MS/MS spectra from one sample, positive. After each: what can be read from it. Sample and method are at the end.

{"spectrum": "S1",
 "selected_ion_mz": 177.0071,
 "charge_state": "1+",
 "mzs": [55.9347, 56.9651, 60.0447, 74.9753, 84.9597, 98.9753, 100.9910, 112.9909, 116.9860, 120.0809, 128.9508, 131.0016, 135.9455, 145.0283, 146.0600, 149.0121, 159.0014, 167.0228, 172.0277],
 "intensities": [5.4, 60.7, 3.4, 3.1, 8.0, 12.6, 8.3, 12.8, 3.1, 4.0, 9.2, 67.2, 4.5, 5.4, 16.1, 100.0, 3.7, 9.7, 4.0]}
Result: Probably not a sample metabolite as such: calcium adduct ion, CaC4H9O5+. Confidence 0.95. Retention 124 s.

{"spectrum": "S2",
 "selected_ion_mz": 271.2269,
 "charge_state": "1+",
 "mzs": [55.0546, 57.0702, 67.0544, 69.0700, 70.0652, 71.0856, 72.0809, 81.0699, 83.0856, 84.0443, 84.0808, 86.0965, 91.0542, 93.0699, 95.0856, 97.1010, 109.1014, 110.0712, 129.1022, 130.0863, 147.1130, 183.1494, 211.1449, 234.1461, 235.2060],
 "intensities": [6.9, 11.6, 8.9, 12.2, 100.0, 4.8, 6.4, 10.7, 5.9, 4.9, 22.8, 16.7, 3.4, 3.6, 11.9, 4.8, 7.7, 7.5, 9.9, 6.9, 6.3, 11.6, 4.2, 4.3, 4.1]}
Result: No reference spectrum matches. No formula scored well. Small ions: 109.1014 C8H13+, 95.0856 C7H11+, 83.0856 C6H11+, 81.0699 C6H9+, 70.0652 C4H8N+, 69.0700 C5H9+, 67.0544 C5H7+, 57.0702 C4H9+, 55.0546 C4H7+. Retention 124 s.

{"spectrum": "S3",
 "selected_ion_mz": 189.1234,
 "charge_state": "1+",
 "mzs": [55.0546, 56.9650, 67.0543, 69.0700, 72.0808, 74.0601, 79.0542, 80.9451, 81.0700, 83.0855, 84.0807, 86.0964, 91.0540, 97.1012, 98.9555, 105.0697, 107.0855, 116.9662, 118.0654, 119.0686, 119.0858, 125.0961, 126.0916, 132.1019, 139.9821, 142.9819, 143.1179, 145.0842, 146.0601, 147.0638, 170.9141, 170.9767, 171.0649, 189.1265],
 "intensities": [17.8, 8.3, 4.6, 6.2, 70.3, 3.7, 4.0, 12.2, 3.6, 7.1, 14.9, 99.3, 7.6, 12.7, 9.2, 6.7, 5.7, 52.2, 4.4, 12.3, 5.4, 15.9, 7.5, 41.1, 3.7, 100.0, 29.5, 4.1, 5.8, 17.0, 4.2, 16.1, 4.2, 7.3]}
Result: Ion C8H17N2O3+, likely [M+H]+ of C8H16N2O3; structure open. Likely class: Carboxylic acids and derivatives. Confidence 0.94. Retention 126 s.
Peaks:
- 143.1179 = C7H15N2O+
- 132.1019 = C6H14NO2+
- 126.0916 = C7H12NO+
- 118.0654 = C8H8N+
- 97.1012 = C7H13+
- 91.0540 = C7H7+
- 86.0964 = C5H12N+
- 84.0807 = C5H10N+
- 83.0855 = C6H11+
- 72.0808 = C4H10N+
- 69.0700 = C5H9+
- 67.0543 = C5H7+
- 55.0546 = C4H7+

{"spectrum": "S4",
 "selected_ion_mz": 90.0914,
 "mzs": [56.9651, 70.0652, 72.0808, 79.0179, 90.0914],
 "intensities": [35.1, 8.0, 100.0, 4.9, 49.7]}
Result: [M+H]+ of C4H11NO; a weak lead is Dimethylethanolamine, CN(C)CCO or something close to it. Likely class: Organonitrogen compounds. Confidence 0.51. Retention 127 s.
Peaks:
- 90.0914 = C4H12NO+ precursor
- 72.0808 = C4H10N+
Structure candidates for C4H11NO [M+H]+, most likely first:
- 0.49 Dimethylethanolamine, CN(C)CCO
- 0.51 other

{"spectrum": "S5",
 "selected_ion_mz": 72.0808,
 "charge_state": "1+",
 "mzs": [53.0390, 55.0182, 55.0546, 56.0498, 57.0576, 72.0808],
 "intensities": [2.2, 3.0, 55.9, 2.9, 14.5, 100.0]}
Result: Composition C4H10N+; not identified further. Possibly formed in the source. Confidence 1.00. Retention 128 s.
Peaks:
- 72.0808 = C4H10N+ precursor
- 56.0498 = C3H6N+
- 55.0546 = C4H7+

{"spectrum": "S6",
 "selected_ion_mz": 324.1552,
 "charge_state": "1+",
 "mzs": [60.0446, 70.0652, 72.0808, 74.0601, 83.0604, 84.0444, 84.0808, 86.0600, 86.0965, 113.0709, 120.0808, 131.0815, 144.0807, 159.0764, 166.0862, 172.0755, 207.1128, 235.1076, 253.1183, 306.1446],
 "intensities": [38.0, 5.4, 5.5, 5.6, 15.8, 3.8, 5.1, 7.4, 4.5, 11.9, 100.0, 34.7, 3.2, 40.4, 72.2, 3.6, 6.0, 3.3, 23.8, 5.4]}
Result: Likely Ala-Ser-Phe, CC(N)C(=O)NC(CO)C(=O)NC(Cc1ccccc1)C(=O)O or a close isomer (C15H21N3O5, [M+H]+). Likely class: Polypeptides. Confidence 0.77. Retention 128 s.
Peaks:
- 306.1446 = C15H20N3O4+
- 253.1183 = C12H17N2O4+
- 207.1128 = C11H15N2O2+
- 166.0862 = C9H12NO2+
- 159.0764 = C6H11N2O3+
- 131.0815 = C5H11N2O2+
- 120.0808 = C8H10N+
- 113.0709 = C5H9N2O+
- 86.0965 = C5H12N+
- 86.0600 = C4H8NO+
- 84.0808 = C5H10N+
- 83.0604 = C4H7N2+
- 74.0601 = C3H8NO+
- 72.0808 = C4H10N+
- 70.0652 = C4H8N+
- 60.0446 = C2H6NO+
Structure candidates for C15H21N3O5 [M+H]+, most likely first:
- 0.77 Ala-Ser-Phe, CC(N)C(=O)NC(CO)C(=O)NC(Cc1ccccc1)C(=O)O
- 0.23 other

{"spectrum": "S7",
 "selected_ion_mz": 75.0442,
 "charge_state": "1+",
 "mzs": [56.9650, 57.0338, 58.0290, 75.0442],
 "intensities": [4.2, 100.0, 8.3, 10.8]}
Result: Ion C3H7O2+, likely [M+H]+ of C3H6O2; structure open. Confidence 0.98. Retention 133 s.
Peaks:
- 75.0442 = C3H7O2+ precursor
- 57.0338 = C3H5O+
Structure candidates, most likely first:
- 0.21 propionate, CCC(=O)O as [M+H]+
- 0.13 Reuterin, O=CCCO as [M+H]+
- 0.11 Hydroxyacetone, CC(=O)CO as [M+H]+
- 0.05 Glycerol, OCC(O)CO as [M+H-H2O]+
- 0.50 other

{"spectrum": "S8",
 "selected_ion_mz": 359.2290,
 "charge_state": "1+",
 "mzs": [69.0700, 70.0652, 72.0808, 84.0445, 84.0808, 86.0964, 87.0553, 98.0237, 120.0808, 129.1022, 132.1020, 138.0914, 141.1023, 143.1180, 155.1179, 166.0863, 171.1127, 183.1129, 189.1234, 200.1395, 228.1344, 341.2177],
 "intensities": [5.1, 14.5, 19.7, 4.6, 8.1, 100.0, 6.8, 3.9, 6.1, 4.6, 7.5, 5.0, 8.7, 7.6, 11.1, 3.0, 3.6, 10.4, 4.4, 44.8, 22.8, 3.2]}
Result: [M+H]+ of C16H30N4O5; a weak lead is Asn-Leu-Ile, CCC(C)C(NC(=O)C(CC(C)C)NC(=O)C(N)CC(N)=O)C(=O)O or something close to it. Likely class: Polypeptides. Confidence 0.52. Retention 145 s.
Peaks:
- 228.1344 = C10H18N3O3+
- 200.1395 = C9H18N3O2+
- 189.1234 = C8H17N2O3+
- 183.1129 = C9H15N2O2+
- 155.1179 = C8H15N2O+
- 143.1180 = C7H15N2O+
- 141.1023 = C7H13N2O+
- 138.0914 = C8H12NO+
- 132.1020 = C6H14NO2+
- 129.1022 = C6H13N2O+
- 120.0808 = C8H10N+
- 87.0553 = C3H7N2O+
- 86.0964 = C5H12N+
- 84.0808 = C5H10N+
- 84.0445 = C4H6NO+
- 72.0808 = C4H10N+
- 70.0652 = C4H8N+
- 69.0700 = C5H9+
Structure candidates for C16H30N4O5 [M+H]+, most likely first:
- 0.10 Asn-Ile-Ile, CCC(C)C(NC(=O)C(NC(=O)C(N)CC(N)=O)C(C)CC)C(=O)O
- 0.04 Asn-Ile-Leu, CCC(C)C(NC(=O)C(N)CC(N)=O)C(=O)NC(CC(C)C)C(=O)O
- 0.04 Asn-Leu-Ile, CCC(C)C(NC(=O)C(CC(C)C)NC(=O)C(N)CC(N)=O)C(=O)O
- 0.82 other

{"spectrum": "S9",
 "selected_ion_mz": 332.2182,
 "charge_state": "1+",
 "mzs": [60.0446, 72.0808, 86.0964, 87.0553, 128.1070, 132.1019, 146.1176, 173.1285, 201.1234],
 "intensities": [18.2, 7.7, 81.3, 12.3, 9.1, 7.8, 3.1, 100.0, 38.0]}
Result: [M+H]+ of C15H29N3O5; a weak lead is Ser-Ile-Leu, CCC(C)C(NC(=O)C(N)CO)C(=O)NC(CC(C)C)C(=O)O or something close to it. Likely class: Carboxylic acids and derivatives. Confidence 0.51. Retention 145 s.
Peaks:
- 201.1234 = C9H17N2O3+
- 173.1285 = C8H17N2O2+
- 132.1019 = C6H14NO2+
- 128.1070 = C7H14NO+
- 87.0553 = C3H7N2O+
- 86.0964 = C5H12N+
- 72.0808 = C4H10N+
- 60.0446 = C2H6NO+
Structure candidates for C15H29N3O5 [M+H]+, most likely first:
- 0.16 Ser-Ile-Ile, CCC(C)C(NC(=O)C(NC(=O)C(N)CO)C(C)CC)C(=O)O
- 0.10 Ser-Ile-Leu, CCC(C)C(NC(=O)C(N)CO)C(=O)NC(CC(C)C)C(=O)O
- 0.04 Ser-Leu-Leu, CC(C)CC(NC(=O)C(CC(C)C)NC(=O)C(N)CO)C(=O)O
- 0.04 Ser-Leu-Ile, CCC(C)C(NC(=O)C(CC(C)C)NC(=O)C(N)CO)C(=O)O
- 0.66 other

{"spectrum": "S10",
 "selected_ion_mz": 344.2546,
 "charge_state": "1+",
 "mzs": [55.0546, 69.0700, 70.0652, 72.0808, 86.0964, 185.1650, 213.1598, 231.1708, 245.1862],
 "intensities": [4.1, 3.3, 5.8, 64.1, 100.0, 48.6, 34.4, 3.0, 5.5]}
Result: [M+H]+ of C17H33N3O4; a weak lead is Val-Leu-Ile, CCC(C)C(NC(=O)C(CC(C)C)NC(=O)C(N)C(C)C)C(=O)O or something close to it. Likely class: Polypeptides. Confidence 0.52. Retention 146 s.
Peaks:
- 245.1862 = C12H25N2O3+
- 213.1598 = C11H21N2O2+
- 185.1650 = C10H21N2O+
- 86.0964 = C5H12N+
- 72.0808 = C4H10N+
- 70.0652 = C4H8N+
- 55.0546 = C4H7+
Structure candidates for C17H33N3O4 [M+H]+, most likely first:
- 0.06 Val-Ile-Ile, CCC(C)C(NC(=O)C(NC(=O)C(N)C(C)C)C(C)CC)C(=O)O
- 0.04 Val-Ile-Leu, CCC(C)C(NC(=O)C(N)C(C)C)C(=O)NC(CC(C)C)C(=O)O
- 0.03 Val-Leu-Ile, CCC(C)C(NC(=O)C(CC(C)C)NC(=O)C(N)C(C)C)C(=O)O
- 0.87 other

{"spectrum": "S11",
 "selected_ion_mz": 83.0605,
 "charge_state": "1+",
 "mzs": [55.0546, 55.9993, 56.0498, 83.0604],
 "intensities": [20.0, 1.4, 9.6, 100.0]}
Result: Tentative composition C4H7N2+. Retention 148 s.

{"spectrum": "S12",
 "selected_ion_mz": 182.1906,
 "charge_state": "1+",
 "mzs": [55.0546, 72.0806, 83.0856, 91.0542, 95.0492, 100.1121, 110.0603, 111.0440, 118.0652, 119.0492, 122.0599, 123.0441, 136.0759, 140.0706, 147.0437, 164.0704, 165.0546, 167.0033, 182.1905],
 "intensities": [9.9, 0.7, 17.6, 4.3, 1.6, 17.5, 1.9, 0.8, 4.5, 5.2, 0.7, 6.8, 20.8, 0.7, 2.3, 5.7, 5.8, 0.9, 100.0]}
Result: Composition C12H24N+; not identified further. Retention 149 s.

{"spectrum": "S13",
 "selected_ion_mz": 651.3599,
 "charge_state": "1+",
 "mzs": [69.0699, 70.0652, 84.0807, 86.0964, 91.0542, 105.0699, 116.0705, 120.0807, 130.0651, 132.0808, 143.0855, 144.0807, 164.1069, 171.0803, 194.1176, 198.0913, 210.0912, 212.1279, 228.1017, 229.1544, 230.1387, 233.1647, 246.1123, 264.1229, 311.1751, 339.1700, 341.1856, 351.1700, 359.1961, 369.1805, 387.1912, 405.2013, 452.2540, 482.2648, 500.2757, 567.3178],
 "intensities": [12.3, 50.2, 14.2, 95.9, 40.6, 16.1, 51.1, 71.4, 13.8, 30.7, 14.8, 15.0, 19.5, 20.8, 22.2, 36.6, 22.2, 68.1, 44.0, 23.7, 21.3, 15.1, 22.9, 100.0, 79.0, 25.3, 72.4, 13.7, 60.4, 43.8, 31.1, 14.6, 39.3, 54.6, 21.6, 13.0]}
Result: Tentative composition C32H51N4O10+. Confidence 0.64. Retention 150 s.
Peaks:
- 500.2757 = C27H38N3O6+
- 482.2648 = C29H38O6+•
- 405.2013 = C21H29N2O6+
- 387.1912 = C21H27N2O5+
- 369.1805 = C21H25N2O4+
- 359.1961 = C20H27N2O4+
- 351.1700 = C21H23N2O3+
- 341.1856 = C20H25N2O3+
- 339.1700 = C20H23N2O3+
- 311.1751 = C19H23N2O2+
- 264.1229 = C14H18NO4+
- 246.1123 = C14H16NO3+
- 233.1647 = C14H21N2O+
- 230.1387 = C11H20NO4+
- 229.1544 = C11H21N2O3+
- 228.1017 = C14H14NO2+
- 212.1279 = C11H18NO3+
- 210.0912 = C14H12NO+
- 198.0913 = C13H12NO+
- 194.1176 = C11H16NO2+
- 171.0803 = C12H11O+
- 164.1069 = C10H14NO+
- 144.0807 = C10H10N+
- 143.0855 = C11H11+
- 132.0808 = C9H10N+
- 130.0651 = C9H8N+
- 120.0807 = C8H10N+
- 116.0705 = C5H10NO2+
- 105.0699 = C8H9+
- 91.0542 = C7H7+
- 86.0964 = C5H12N+
- 84.0807 = C5H10N+
- 70.0652 = C4H8N+
- 69.0699 = C5H9+

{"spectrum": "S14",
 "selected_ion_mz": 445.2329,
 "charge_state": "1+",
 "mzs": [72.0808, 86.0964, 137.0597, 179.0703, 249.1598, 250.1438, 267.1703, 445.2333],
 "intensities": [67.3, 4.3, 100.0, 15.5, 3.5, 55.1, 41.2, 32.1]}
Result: [M+H]+ of C24H32N2O6; best candidate, uncertain: JBIR-94, COc1cc(CCC(=O)NCCCCNC(=O)CCc2ccc(O)c(OC)c2)ccc1O. Likely class: Phenols. Confidence 0.69. Retention 152 s.
Peaks:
- 445.2333 = C24H33N2O6+ precursor
- 267.1703 = C14H23N2O3+
- 250.1438 = C14H20NO3+
- 179.0703 = C10H11O3+
- 137.0597 = C8H9O2+
- 86.0964 = C5H12N+
- 72.0808 = C4H10N+
Structure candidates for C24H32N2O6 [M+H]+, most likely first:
- 0.69 JBIR-94, COc1cc(CCC(=O)NCCCCNC(=O)CCc2ccc(O)c(OC)c2)ccc1O
- 0.31 other

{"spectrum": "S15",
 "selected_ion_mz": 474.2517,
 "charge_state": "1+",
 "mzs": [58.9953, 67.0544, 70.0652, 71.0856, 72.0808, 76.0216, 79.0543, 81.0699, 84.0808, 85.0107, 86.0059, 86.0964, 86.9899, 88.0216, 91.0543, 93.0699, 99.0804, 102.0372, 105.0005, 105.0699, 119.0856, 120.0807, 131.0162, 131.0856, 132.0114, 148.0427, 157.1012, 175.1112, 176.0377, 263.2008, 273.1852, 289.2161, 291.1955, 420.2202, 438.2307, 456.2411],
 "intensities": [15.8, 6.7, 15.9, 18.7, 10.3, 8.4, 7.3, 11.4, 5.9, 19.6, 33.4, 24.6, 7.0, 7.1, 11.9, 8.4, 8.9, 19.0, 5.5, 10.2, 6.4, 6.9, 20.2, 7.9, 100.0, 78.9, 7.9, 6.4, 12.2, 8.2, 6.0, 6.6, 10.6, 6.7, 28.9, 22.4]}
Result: Ion C23H40NO7S+, likely [M+H]+ of C23H39NO7S; structure open. Likely class: Carboxylic acids and derivatives. Confidence 0.86. Retention 154 s.
Peaks:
- 456.2411 = C23H38NO6S+
- 438.2307 = C23H36NO5S+
- 420.2202 = C23H34NO4S+
- 291.1955 = C18H27O3+
- 289.2161 = C19H29O2+
- 273.1852 = C18H25O2+
- 263.2008 = C17H27O2+
- 176.0377 = C6H10NO3S+
- 175.1112 = C12H15O+
- 157.1012 = C12H13+
- 148.0427 = C5H10NO2S+
- 132.0114 = C4H6NO2S+
- 131.0856 = C10H11+
- 131.0162 = C5H7O2S+
- 120.0807 = C8H10N+
- 119.0856 = C9H11+
- 105.0699 = C8H9+
- 105.0005 = C3H5O2S+
- 102.0372 = C4H8NS+
- 99.0804 = C6H11O+
- 93.0699 = C7H9+
- 91.0543 = C7H7+
- 88.0216 = C3H6NS+
- 86.9899 = C3H3OS+
- 86.0964 = C5H12N+
- 86.0059 = C3H4NS+
- 85.0107 = C4H5S+
- 84.0808 = C5H10N+
- 81.0699 = C6H9+
- 79.0543 = C6H7+
- 76.0216 = C2H6NS+
- 72.0808 = C4H10N+
- 71.0856 = C5H11+
- 70.0652 = C4H8N+
- 67.0544 = C5H7+
- 58.9953 = C2H3S+

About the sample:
Sample origin: Mus musculus
Mass spectrometer: Q Exactive
Study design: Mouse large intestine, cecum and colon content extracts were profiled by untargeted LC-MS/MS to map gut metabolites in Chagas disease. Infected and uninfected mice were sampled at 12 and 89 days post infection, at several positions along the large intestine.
Run details: material: cecum tissue; health: healthy; method: reverse phase C8, positive ESI, Q Exactive Plus, ddMS2; time: 12 days post infection; treatment: uninfected control
Study: Mice GIMap Large-Intestine Positive
